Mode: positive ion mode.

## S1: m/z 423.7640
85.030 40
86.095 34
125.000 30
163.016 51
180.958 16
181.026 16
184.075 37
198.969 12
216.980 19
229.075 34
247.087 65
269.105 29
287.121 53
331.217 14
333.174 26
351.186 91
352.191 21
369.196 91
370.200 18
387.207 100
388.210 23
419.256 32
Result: Low-mass fragments fit 86.095 C5H12N+, 85.030 C4H5O2+. No formula scored well. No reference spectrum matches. RT = 445 s

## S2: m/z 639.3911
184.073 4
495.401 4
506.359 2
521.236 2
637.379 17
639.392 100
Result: Tentative composition C36H56NaO8+. A better scan would help confirm this. RT = 484 s

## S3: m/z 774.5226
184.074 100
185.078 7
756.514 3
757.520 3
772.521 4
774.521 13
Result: Tentatively the lipid PS 35:2 (C41H76NO10P, [M+H]+). (p = 0.57). RT = 497 s

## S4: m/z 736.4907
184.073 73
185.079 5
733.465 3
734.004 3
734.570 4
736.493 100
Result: Tentative composition C41H71NO8P+. Likely class: Glycerophospholipids. A better scan would help confirm this. (p = 0.88). RT = 513 s

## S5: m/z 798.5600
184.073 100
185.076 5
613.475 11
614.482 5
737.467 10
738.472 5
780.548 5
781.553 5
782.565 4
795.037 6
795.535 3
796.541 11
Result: Probably PC 36:4;O, C44H80NO9P, as [M+H]+. A better scan would help confirm this. (p = 0.84). RT = 541 s

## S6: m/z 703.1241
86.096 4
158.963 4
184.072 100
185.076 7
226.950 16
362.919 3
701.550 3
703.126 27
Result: Candidate ion formulas, none certain: C22H33N4O18P2+ (score 0.13, explains 82%). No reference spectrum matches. RT = 571 s

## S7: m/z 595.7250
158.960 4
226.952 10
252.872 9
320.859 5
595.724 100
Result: Likely inorganic or metal-containing ion. (p = 0.80). RT = 574 s

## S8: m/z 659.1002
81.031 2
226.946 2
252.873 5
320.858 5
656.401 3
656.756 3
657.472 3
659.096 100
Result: Likely inorganic or metal-containing ion. (p = 0.80). RT = 578 s

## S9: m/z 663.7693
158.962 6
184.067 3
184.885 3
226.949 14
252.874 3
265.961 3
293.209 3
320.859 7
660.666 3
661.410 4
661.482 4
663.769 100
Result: Likely inorganic or metal-containing ion. (p = 0.80). RT = 595 s

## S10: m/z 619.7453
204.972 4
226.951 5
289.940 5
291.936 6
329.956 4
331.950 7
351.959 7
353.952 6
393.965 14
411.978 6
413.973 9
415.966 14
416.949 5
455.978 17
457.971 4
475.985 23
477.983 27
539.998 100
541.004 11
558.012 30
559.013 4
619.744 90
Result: Likely inorganic or metal-containing ion. (p = 0.80). RT = 603 s

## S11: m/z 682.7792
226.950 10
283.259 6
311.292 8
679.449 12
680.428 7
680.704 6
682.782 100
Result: Likely inorganic or metal-containing ion. A better scan would help confirm this. (p = 0.78). RT = 604 s

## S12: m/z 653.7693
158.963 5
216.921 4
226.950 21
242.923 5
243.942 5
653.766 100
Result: Likely inorganic or metal-containing ion. (p = 0.80). RT = 613 s

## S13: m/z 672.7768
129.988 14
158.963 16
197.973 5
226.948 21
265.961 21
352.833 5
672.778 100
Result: Likely inorganic or metal-containing ion. (p = 0.80). RT = 625 s

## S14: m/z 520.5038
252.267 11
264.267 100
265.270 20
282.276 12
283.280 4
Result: Probably Cer 34:1;O2, C34H67NO3, as [M+H-H2O]+. (p = 0.76). RT = 651 s

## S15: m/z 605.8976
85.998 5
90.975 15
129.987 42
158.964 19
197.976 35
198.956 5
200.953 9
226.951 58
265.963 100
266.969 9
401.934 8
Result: Likely inorganic or metal-containing ion. (p = 0.80). RT = 709 s

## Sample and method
Organism or sample type: Mus musculus
MS platform: impact
Preparation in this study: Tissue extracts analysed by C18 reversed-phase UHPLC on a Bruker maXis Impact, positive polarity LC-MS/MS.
Treatment: Trichomonas colonization
Method: C18 RP-UHPLC positive maXis Impact
Material: uterus
Tags: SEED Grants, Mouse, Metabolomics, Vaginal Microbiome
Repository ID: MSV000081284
